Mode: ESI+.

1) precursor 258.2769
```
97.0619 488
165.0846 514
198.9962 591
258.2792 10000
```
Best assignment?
Ion formula probably C16H36NO+. A better scan would help confirm this. RT 5.6 min.

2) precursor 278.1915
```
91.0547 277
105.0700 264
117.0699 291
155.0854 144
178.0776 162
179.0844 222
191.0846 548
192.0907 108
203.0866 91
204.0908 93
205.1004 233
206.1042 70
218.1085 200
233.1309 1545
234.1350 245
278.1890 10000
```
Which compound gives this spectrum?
Ion formula probably C20H24N+. A better scan would help confirm this. (p = 0.83). RT 4.2 min.
Peak assignments: m/z 278.1890 C20H24N+ (precursor); m/z 233.1309 C18H17+ (loss of C2H7N); m/z 218.1085 C17H14+•; m/z 205.1004 C16H13+ (loss of C4H11N); m/z 191.0846 C15H11+ (loss of C5H13N); m/z 179.0844 C14H11+ (loss of C6H13N); m/z 178.0776 C14H10+•; m/z 155.0854 C12H11+ (loss of C8H13N); m/z 117.0699 C9H9+ (loss of C11H15N); m/z 105.0700 C8H9+ (loss of C12H15N); m/z 91.0547 C7H7+ (loss of C13H17N)

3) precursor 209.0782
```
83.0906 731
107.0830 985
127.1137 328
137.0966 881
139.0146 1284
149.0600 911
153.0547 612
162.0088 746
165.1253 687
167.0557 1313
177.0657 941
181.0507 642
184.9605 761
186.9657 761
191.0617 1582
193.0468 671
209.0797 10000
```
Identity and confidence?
Ion formula probably C9H14NaO4+. A better scan would help confirm this. RT 3.3 min.

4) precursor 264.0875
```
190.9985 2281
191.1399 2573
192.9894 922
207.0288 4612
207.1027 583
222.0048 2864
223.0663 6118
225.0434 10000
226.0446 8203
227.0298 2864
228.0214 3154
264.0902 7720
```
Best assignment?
Likely siloxane background ion. (p = 0.95). RT 5.0 min.

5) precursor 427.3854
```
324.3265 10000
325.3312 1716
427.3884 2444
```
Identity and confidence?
The ion is C25H51N2O3+. A better scan would help confirm this. (p = 0.90). RT 6.4 min.
Possible structures for C25H50N2O3 [M+H]+ (probability): carboxymethyl-dimethyl-[3-(octadecanoylamino)propyl]azanium, CCCCCCCCCCCCCCCCCC(=O)NCCC[N+](C)(C)CC(=O)[O-] (0.47); CC(C)CCCCCCCCCCCCCCC(=O)NCCC[N+](C)(C)CC(=O)[O-] (0.03); other (0.50)
Peak assignments: m/z 427.3884 C25H51N2O3+ (precursor); m/z 324.3265 C21H42NO+ (loss of C4H9NO2)

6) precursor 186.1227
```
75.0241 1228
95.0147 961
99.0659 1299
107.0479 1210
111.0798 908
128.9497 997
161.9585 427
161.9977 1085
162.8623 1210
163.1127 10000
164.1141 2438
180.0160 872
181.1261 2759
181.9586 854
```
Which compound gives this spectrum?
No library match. Formula: undetermined. RT 3.6 min.

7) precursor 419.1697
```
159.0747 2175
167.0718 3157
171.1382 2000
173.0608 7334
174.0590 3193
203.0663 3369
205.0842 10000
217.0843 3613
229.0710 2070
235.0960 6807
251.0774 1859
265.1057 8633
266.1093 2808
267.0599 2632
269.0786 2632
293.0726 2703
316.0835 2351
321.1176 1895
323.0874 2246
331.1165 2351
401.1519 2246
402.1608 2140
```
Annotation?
Tentatively syringaresinol, COc1cc(C2OCC3C(c4cc(OC)c(O)c(OC)c4)OCC23)cc(OC)c1O (C22H26O8, [M+H]+). Likely class: Furanoid lignans. (p = 0.58). RT 3.3 min.
Possible structures (probability): syringaresinol, COc1cc(C2OCC3C(c4cc(OC)c(O)c(OC)c4)OCC23)cc(OC)c1O as [M+H]+ (0.58); COc1cc(C2OC(c3cc(OC)c(O)c(OC)c3)C(CO)C2CO)cc(OC)c1O as [M+H-H2O]+ (0.05); other (0.37)
Peak assignments: m/z 331.1165 C18H19O6+ (loss of C4H8O2); m/z 269.0786 C16H13O4+ (loss of C6H14O4); m/z 265.1057 C14H17O5+ (loss of C8H10O3); m/z 251.0774 C9H15O8+ (loss of C13H12); m/z 235.0960 C13H15O4+ (loss of C9H12O4); m/z 229.0710 C10H13O6+ (loss of C12H14O2); m/z 217.0843 C13H13O3+; m/z 205.0842 C12H13O3+; m/z 173.0608 C11H9O2+; m/z 171.1382 C10H19O2+

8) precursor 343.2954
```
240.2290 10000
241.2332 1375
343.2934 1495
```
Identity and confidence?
The ion is C19H39N2O3+. A better scan would help confirm this. Some main peaks are unassigned, so the spectrum may be mixed. RT 4.7 min.

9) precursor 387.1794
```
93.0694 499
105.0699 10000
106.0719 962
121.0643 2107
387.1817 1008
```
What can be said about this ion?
Tentatively Cc1ccc(C2OC3COC(c4ccc(C)cc4)OC3C(C(O)CO)O2)cc1 (C22H26O6, [M+H]+). (p = 0.51). RT 4.9 min.
Possible structures for C22H26O6 [M+H]+ (probability): Cc1ccc(C2OC3COC(c4ccc(C)cc4)OC3C(C(O)CO)O2)cc1 (0.51); Cc1ccc(C2OCC(C3OC(c4ccc(C)cc4)OC3C(O)CO)O2)cc1 (0.05); Cc1ccc(C2OCC(C(O)C(O)C3COC(c4ccc(C)cc4)O3)O2)cc1 (0.04); other (0.40)
Peak assignments: m/z 387.1817 C22H27O6+ (precursor); m/z 121.0643 C8H9O+; m/z 105.0699 C8H9+; m/z 93.0694 C7H9+

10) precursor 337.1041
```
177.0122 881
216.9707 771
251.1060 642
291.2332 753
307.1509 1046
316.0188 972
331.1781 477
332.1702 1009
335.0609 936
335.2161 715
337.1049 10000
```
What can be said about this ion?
Ion formula probably C18H18NaO5+. This ion alone may not settle the call. RT 5.5 min.

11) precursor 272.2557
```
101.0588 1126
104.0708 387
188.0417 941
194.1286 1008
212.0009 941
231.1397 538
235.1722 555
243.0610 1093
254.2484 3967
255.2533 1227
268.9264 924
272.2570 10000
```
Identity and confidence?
The ion is C16H34NO2+. A better scan would help confirm this. RT 4.9 min.

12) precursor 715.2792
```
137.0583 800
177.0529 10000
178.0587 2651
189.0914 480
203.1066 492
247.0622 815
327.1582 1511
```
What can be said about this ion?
Ion formula probably C40H43O12+. A better scan would help confirm this. RT 5.3 min.

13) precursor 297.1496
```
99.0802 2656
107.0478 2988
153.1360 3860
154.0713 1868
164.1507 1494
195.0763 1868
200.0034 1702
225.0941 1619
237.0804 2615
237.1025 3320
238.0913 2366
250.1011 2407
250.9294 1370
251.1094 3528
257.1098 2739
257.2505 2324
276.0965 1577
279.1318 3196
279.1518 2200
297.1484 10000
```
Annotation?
Ion formula probably C19H21O3+. A better scan would help confirm this. Some main peaks are unassigned, so the spectrum may be mixed. RT 3.5 min.

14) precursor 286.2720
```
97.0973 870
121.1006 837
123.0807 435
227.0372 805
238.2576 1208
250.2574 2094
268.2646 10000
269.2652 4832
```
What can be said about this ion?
C17H36NO2+; most likely C17H35NO2 as [M+H]+. No structure assigned. A better scan would help confirm this. (p = 0.88). RT 5.2 min.
Peak assignments: m/z 268.2646 C17H34NO+ (loss of H2O); m/z 123.0807 C8H11O+ (loss of C9H25NO); m/z 121.1006 C9H13+ (loss of C8H23NO2)

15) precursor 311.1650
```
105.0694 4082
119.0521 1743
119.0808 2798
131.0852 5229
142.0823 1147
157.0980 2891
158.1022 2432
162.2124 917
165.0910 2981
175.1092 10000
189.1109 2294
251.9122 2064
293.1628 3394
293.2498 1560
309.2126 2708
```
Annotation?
The ion is C20H23O3+. A better scan would help confirm this. Some main peaks are unassigned, so the spectrum may be mixed. RT 5.0 min.

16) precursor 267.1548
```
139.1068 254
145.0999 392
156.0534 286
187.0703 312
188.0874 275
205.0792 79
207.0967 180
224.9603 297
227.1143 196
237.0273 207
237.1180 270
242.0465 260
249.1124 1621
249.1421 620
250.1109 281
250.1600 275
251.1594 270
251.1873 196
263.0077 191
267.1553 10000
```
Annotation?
Ion formula probably C13H24NaO4+. A better scan would help confirm this. RT 3.1 min.

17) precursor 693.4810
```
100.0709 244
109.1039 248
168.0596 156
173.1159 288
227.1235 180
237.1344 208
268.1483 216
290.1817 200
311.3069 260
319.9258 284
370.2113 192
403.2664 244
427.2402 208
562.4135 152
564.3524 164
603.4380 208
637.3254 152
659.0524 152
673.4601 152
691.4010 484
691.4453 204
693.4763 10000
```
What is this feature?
Ion formula probably C34H70NaO12+. This ion alone may not settle the call. RT 6.5 min.

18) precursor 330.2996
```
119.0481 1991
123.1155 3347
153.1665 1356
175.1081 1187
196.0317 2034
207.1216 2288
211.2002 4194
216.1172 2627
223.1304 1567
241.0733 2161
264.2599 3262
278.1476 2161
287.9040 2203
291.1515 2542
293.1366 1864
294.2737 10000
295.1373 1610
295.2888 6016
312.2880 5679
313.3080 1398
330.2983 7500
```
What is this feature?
Ion formula probably C19H40NO3+. RT 5.2 min.

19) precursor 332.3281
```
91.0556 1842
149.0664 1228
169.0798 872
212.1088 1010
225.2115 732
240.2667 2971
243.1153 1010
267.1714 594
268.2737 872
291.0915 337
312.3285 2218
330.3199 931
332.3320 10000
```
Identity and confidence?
The ion is C23H42N+. A better scan would help confirm this. RT 6.2 min.

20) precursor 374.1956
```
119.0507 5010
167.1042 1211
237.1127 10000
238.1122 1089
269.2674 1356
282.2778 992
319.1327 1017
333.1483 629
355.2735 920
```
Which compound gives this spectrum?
Ion formula probably C21H28NO5+. This ion alone may not settle the call. (p = 0.76). RT 5.5 min.
Peak assignments: m/z 237.1127 C13H17O4+ (loss of C8H11NO)

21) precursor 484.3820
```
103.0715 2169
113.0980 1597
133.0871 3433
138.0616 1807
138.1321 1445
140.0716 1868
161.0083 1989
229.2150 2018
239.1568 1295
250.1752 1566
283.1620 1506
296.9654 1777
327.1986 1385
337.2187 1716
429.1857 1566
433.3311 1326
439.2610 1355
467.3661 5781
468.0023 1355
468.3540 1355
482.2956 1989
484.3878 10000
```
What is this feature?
The ion is C24H54NO8+. A better scan would help confirm this. RT 5.9 min.

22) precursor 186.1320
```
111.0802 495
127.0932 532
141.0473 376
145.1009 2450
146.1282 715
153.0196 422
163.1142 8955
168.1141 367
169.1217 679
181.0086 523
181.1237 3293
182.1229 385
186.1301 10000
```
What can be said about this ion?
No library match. Formula: undetermined. RT 4.0 min.

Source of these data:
Sample origin: Homo sapiens
Mass spectrometer: maXis
Preparation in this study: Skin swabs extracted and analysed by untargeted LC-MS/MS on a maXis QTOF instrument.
Clinical group: healthy
Material: skin swab
Data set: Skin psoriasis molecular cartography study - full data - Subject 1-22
